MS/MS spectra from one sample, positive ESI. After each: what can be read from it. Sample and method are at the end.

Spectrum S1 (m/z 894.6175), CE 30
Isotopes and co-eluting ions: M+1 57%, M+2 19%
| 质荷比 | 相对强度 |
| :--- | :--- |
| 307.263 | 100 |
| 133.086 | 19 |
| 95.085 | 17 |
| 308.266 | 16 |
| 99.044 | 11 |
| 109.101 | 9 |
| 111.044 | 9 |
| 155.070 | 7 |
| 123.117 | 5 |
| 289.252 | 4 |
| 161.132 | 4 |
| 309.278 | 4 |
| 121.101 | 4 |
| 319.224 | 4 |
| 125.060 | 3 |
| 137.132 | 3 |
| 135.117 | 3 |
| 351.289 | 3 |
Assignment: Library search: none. No confident formula. By mass alone: 155.070 C8H11O3+, 133.086 C6H13O3+, 111.044 C6H7O2+, 109.101 C8H13+, 99.044 C5H7O2+, 95.085 C7H11+. Possible markers: 133.086 (polyethylene glycol unit). Eluted at 7.0 min.

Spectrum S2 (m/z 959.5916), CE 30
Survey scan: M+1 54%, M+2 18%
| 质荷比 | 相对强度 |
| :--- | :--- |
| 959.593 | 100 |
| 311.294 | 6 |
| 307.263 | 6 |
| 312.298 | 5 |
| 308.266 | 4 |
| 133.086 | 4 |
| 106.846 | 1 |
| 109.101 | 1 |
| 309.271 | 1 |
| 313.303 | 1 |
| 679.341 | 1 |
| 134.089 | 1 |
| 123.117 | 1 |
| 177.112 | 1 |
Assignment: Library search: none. No confident formula. By mass alone: 133.086 C6H13O3+, 123.117 C9H15+, 109.101 C8H13+. Possible markers: 133.086 (polyethylene glycol unit). Eluted at 6.9 min.

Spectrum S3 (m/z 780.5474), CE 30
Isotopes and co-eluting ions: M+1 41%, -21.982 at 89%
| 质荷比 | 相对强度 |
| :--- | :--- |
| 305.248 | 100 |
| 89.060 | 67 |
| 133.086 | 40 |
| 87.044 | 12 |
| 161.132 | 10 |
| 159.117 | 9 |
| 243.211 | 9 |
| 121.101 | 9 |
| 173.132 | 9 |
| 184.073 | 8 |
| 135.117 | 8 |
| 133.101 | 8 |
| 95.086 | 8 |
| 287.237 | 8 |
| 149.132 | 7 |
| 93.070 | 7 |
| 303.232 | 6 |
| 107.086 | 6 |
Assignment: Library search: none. No confident formula. By mass alone: 173.132 C13H17+, 161.132 C12H17+, 159.117 C12H15+, 149.132 C11H17+, 135.117 C10H15+, 133.101 C10H13+, 133.086 C6H13O3+, 121.101 C9H13+, 107.086 C8H11+, 95.086 C7H11+, 93.070 C7H9+, 89.060 C4H9O2+, 87.044 C4H7O2+. Possible markers: 133.086 (polyethylene glycol unit), 89.060 (polyethylene glycol unit). Eluted at 6.8 min.

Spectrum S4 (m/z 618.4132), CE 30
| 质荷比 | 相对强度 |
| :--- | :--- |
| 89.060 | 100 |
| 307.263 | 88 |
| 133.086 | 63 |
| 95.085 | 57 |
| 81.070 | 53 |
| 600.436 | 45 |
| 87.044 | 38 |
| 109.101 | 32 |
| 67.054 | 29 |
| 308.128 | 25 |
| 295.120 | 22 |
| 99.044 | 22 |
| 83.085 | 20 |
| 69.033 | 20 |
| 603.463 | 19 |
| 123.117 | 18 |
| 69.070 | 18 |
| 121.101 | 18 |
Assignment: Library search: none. Formula candidates: C32H61NO8P+ (score 0.63, explains 90%). If C32H61NO8P+: peaks explained: 307.263 C20H35O2+, 123.117 C9H15+, 121.101 C9H13+, 109.101 C8H13+, 99.044 C5H7O2+, 95.085 C7H11+, 87.044 C4H7O2+, 83.085 C6H11+, 81.070 C6H9+, 69.070 C5H9+, 69.033 C4H5O+, 67.054 C5H7+. The spectrum may be mixed. Eluted at 6.8 min.

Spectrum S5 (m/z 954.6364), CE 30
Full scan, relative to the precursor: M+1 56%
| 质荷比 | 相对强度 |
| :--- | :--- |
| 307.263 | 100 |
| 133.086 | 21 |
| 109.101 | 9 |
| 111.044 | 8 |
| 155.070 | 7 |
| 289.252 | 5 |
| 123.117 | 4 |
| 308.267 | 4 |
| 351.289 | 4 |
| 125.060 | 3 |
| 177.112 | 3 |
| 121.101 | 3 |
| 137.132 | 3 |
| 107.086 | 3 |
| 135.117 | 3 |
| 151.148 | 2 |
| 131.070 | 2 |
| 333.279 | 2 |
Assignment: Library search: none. No confident formula. By mass alone: 155.070 C8H11O3+, 133.086 C6H13O3+, 111.044 C6H7O2+, 109.101 C8H13+. Possible markers: 133.086 (polyethylene glycol unit). Eluted at 6.9 min.

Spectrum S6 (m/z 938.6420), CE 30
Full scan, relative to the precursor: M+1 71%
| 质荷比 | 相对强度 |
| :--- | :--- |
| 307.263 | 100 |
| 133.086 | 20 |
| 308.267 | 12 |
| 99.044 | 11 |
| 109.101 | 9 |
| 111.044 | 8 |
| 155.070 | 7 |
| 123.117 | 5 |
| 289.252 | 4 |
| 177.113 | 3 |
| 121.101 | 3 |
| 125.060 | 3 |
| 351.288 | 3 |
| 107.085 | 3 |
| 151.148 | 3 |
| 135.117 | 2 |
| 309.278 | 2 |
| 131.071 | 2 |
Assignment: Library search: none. No confident formula. By mass alone: 155.070 C8H11O3+, 133.086 C6H13O3+, 111.044 C6H7O2+, 109.101 C8H13+, 99.044 C5H7O2+. Possible markers: 133.086 (polyethylene glycol unit). Eluted at 7.0 min.

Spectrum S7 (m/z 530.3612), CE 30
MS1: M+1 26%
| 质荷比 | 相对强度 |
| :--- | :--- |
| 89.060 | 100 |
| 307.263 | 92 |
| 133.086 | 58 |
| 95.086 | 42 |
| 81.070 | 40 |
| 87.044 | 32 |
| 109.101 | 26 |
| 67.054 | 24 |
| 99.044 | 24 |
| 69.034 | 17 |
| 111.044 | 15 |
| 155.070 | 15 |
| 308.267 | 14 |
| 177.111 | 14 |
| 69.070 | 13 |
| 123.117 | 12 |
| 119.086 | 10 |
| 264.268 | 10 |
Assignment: Reads as multiply charged ion. This ion alone may not settle the call. (p = 0.90). Eluted at 6.8 min.

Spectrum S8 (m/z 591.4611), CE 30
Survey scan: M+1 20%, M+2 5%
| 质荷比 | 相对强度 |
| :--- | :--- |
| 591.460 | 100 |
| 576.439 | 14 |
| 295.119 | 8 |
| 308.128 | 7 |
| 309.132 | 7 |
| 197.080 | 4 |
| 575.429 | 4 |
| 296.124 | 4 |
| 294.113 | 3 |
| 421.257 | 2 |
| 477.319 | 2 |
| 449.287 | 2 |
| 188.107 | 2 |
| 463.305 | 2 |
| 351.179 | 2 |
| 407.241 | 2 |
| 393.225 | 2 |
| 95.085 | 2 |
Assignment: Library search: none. No confident formula. By mass alone: 95.085 C7H11+. Eluted at 6.9 min.

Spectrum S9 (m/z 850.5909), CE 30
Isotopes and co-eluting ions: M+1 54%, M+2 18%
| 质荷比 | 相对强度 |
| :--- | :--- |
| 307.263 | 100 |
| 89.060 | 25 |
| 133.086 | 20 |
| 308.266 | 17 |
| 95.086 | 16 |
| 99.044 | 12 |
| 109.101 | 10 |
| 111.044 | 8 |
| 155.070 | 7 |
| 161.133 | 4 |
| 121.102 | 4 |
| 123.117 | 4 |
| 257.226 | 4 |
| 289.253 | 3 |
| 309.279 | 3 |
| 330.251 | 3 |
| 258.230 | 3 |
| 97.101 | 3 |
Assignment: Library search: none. No confident formula. By mass alone: 155.070 C8H11O3+, 133.086 C6H13O3+, 111.044 C6H7O2+, 109.101 C8H13+, 99.044 C5H7O2+, 95.086 C7H11+, 89.060 C4H9O2+. Possible markers: 133.086 (polyethylene glycol unit), 89.060 (polyethylene glycol unit). Eluted at 7.0 min.

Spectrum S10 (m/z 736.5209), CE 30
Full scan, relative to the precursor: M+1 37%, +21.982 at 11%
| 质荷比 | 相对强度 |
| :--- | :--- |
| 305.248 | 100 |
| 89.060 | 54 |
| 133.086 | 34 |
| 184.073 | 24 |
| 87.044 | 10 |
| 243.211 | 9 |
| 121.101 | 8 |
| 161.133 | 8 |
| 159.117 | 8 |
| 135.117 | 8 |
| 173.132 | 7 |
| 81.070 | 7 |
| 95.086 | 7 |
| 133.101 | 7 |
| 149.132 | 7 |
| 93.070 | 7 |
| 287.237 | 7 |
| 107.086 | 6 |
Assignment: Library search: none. Formula candidates: C38H74NO12+ (score 0.80, explains 97%). If C38H74NO12+: fragment formulas: 305.248 C20H33O2+, 287.237 C20H31O+, 243.211 C18H27+, 173.132 C13H17+, 161.133 C12H17+, 159.117 C12H15+, 149.132 C11H17+, 135.117 C10H15+, 133.101 C10H13+, 133.086 C6H13O3+, 121.101 C9H13+, 107.086 C8H11+, 95.086 C7H11+, 93.070 C7H9+, 89.060 C4H9O2+, 87.044 C4H7O2+, 81.070 C6H9+. Eluted at 6.8 min.

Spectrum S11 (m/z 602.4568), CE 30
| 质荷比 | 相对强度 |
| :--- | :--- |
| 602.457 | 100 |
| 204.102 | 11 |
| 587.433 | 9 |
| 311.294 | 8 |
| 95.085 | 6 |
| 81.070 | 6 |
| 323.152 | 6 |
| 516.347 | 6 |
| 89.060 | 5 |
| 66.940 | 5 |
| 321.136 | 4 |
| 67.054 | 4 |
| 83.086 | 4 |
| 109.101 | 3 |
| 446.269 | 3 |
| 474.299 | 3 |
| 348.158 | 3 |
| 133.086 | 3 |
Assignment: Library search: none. No confident formula. By mass alone: 133.086 C6H13O3+, 109.101 C8H13+, 95.085 C7H11+, 89.060 C4H9O2+, 83.086 C6H11+, 81.070 C6H9+, 67.054 C5H7+. Possible markers: 133.086 (polyethylene glycol unit), 89.060 (polyethylene glycol unit). The spectrum may be mixed. Eluted at 6.8 min.

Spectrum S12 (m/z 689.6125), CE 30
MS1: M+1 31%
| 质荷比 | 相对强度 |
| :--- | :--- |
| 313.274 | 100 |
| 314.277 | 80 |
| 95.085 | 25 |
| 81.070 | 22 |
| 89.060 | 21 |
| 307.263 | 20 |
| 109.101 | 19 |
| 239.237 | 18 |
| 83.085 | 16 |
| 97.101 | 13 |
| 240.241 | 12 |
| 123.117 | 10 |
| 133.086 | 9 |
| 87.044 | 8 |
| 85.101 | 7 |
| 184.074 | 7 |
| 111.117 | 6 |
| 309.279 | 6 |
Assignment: Likely formula C40H78O7 ([M+NH4]+, ion C40H82NO7+). What was isolated is the M+1 isotope of that ion. (p = 0.78). Eluted at 6.9 min.

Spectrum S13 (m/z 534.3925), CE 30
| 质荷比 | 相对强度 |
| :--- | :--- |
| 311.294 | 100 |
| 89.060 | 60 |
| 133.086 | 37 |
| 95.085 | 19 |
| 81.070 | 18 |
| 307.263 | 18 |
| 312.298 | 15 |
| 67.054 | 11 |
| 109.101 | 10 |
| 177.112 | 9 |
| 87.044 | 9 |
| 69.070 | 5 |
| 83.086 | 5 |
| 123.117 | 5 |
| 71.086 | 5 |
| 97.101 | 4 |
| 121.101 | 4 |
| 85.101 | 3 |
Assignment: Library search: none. Formula candidates: C28H57NO6P+ (score 0.28, explains 92%). By mass alone: 133.086 C6H13O3+, 123.117 C9H15+, 109.101 C8H13+, 95.085 C7H11+, 89.060 C4H9O2+, 87.044 C4H7O2+, 83.086 C6H11+, 81.070 C6H9+, 69.070 C5H9+, 67.054 C5H7+. Possible markers: 133.086 (polyethylene glycol unit), 89.060 (polyethylene glycol unit). The spectrum may be mixed. Eluted at 7.0 min.

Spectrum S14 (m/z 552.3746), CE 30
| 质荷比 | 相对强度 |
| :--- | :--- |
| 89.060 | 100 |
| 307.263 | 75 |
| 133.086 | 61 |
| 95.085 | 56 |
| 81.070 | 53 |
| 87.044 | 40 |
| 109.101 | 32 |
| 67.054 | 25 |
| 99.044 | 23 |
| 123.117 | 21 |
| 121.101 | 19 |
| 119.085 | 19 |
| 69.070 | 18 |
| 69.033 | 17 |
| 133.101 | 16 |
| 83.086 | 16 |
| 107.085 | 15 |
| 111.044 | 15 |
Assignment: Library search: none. Formula candidates: C27H54NO10+ (score 0.79, explains 92%). If C27H54NO10+: fragments: 133.101 C10H13+, 133.086 C6H13O3+, 123.117 C9H15+, 121.101 C9H13+, 119.085 C9H11+, 111.044 C6H7O2+, 109.101 C8H13+, 107.085 C8H11+, 99.044 C5H7O2+, 95.085 C7H11+, 89.060 C4H9O2+, 87.044 C4H7O2+, 83.086 C6H11+, 81.070 C6H9+, 69.070 C5H9+, 69.033 C4H5O+, 67.054 C5H7+. The spectrum may be mixed. Eluted at 6.8 min.

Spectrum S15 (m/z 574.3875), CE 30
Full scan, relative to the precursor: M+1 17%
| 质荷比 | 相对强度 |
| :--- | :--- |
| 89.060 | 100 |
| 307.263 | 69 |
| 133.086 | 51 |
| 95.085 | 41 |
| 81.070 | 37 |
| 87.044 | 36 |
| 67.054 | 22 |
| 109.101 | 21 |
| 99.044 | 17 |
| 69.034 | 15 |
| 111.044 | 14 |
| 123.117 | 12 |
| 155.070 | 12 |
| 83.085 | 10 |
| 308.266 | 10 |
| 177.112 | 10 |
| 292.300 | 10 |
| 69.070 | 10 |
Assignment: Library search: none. Formula candidates: C30H57NO7P+ (score 0.63, explains 97%). The first would be C30H56NO7P as [M+H]+. If C30H57NO7P+: assigned ions: 307.263 C20H35O2+, 292.300 C20H38N+, 155.070 C8H11O3+, 123.117 C9H15+, 111.044 C6H7O2+, 109.101 C8H13+, 99.044 C5H7O2+, 95.085 C7H11+, 87.044 C4H7O2+, 83.085 C6H11+, 81.070 C6H9+, 69.070 C5H9+, 69.034 C4H5O+, 67.054 C5H7+. Eluted at 6.8 min.

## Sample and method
Sample origin: Lacticaseibacillus casei
Acquired on: Thermo Orbitrap Exploris 120
Material: bacterial cells
Genotype: wild type
Method: positive ion mode, reversed phase
Dose: 1.5 mM
Medium: MRS
Treatment: hydrogen peroxide oxidative stress
Time: 2 hours
Data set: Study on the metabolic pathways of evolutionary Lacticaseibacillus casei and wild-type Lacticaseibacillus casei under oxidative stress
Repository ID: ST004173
